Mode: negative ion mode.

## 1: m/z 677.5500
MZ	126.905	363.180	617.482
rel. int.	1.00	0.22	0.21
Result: Likely inorganic or metal-containing ion. This scan alone may not settle the call. Estimated probability 0.78. tR 604 s.

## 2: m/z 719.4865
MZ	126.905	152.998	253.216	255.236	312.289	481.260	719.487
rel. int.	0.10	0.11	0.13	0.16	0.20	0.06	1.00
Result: The ion is C38H72O10P-. This scan alone may not settle the call. tR 602 s.

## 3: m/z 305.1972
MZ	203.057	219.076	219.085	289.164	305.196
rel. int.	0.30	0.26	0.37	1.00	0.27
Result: Tentative composition C15H29O6-. This scan alone may not settle the call. tR 599 s.

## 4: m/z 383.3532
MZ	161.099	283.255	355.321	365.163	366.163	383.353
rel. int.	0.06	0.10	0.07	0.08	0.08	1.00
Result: Tentative composition C24H47O3-. tR 599 s.

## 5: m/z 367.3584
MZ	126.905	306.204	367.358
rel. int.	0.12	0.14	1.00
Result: Tentative composition C24H47O2-. tR 599 s.

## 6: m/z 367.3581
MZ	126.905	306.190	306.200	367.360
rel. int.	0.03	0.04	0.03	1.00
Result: The ion is C24H47O2-. This scan alone may not settle the call. tR 605 s.

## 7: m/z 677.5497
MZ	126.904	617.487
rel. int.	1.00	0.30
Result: Likely inorganic or metal-containing ion. This scan alone may not settle the call. Estimated probability 0.78. tR 603 s.

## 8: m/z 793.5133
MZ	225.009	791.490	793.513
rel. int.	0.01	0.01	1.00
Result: The ion is C41H77O12S-. This scan alone may not settle the call. tR 599 s.

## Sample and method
Sample origin: Asparagopsis taxiformis
Instrument: Bruker timsTOF
Material: gametophyte thalli
Sampling year: 2022
Time: Summer
Sample metadata: fractiontype: H'; temp: 29; sample source: sample
Dataset: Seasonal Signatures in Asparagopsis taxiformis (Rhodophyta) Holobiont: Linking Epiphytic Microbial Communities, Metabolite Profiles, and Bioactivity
